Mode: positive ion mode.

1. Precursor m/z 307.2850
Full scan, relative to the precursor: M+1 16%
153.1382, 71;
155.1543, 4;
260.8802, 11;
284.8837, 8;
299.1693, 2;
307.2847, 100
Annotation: Small ions: 155.1543 C9H19N2+, 153.1382 C9H17N2+. Candidate ion formulas, none certain: C18H35N4+, score 0.55. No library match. RT = 0.8 min Energy setting: 27.5.

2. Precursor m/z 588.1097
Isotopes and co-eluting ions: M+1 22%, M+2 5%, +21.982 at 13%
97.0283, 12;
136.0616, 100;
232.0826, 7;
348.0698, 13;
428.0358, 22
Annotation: Likely CCOC1OC(COP(=O)(O)OP(=O)(O)OCC2OC(n3cnc4c(N)ncnc43)C(O)C2O)C(O)C1O or a close isomer (C17H27N5O14P2, [M+H]+). Class: Purine nucleotides. Estimated probability 0.70. RT = 1.8 min Energy setting: 27.5.
Possible structures for C17H27N5O14P2 [M+H]+ (probability): CCOC1OC(COP(=O)(O)OP(=O)(O)OCC2OC(n3cnc4c(N)ncnc43)C(O)C2O)C(O)C1O: 0.70; something else: 0.30

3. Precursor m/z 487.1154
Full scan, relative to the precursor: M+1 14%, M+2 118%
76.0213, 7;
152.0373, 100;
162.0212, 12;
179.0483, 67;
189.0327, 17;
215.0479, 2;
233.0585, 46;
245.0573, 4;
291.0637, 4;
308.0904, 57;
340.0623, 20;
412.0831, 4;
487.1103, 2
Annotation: Candidate ion formulas, none certain: C23H23N2O8S+, score 0.10. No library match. RT = 1.8 min Energy setting: 27.5.

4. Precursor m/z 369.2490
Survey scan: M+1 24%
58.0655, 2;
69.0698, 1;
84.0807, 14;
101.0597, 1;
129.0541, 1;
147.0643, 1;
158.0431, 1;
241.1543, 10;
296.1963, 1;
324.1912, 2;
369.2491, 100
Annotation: Mass differences fit C2H7N to 324.1912. Tentative composition C18H33N4O4+. A better scan would help confirm this. Estimated probability 0.80. RT = 1.8 min Energy setting: 27.5.

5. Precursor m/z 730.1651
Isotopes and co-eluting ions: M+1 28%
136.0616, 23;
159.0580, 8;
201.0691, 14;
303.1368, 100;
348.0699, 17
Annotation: Likely 3'-dephospho-acetyl-coenzyme A, CC(=O)SCCNC(=O)CCNC(=O)C(O)C(C)(C)COP(=O)(O)OP(=O)(O)OCC1OC(n2cnc3c(N)ncnc32)C(O)C1O (C23H37N7O14P2S, [M+H]+). Class: Fatty Acyls. Estimated probability 0.72. RT = 1.8 min Energy setting: 27.5.
Possible structures for C23H37N7O14P2S [M+H]+ (probability): 3'-dephospho-acetyl-coenzyme A, CC(=O)SCCNC(=O)CCNC(=O)C(O)C(C)(C)COP(=O)(O)OP(=O)(O)OCC1OC(n2cnc3c(N)ncnc32)C(O)C1O: 0.72; something else: 0.28

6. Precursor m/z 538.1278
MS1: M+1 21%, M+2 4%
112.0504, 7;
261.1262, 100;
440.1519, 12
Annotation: Mass differences fit H3PO4 to 440.1519. Small ions: 112.0504 C4H6N3O+. No confident formula. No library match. RT = 1.8 min Energy setting: 27.5.

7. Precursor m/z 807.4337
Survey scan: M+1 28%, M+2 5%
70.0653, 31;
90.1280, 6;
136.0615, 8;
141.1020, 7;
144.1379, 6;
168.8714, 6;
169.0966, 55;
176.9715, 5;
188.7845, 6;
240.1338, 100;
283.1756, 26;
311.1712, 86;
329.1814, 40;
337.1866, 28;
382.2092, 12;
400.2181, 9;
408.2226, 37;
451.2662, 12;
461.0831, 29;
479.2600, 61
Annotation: Small ions: 169.0966 C8H13N2O2+, 136.0615 C5H6N5+, 70.0653 C4H8N+. Often a marker: 70.0653 (proline immonium); isomers are possible. No confident formula. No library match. RT = 1.8 min Energy setting: 27.5.

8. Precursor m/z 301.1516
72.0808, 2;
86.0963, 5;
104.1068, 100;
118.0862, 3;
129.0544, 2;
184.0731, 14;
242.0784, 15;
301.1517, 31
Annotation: Mass differences fit C3H9N to 242.0784. Small ions: 104.1068 C5H14NO+. Often a marker: 104.1068 (choline); isomers are possible. Candidate ion formulas, none certain: C10H26N2O6P+, score 0.72. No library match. RT = 1.8 min Energy setting: 27.5.

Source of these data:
Mass spectrometer: Thermo Q Exactive Orbitrap
Method: positive mode
Run type: pooled QC
Sample: chromatography: Reversed phase; Imtakt Cadenza CD-C18 (150 x 2.1mm, 3um); treatment: Control Diet; genotype: WT
Data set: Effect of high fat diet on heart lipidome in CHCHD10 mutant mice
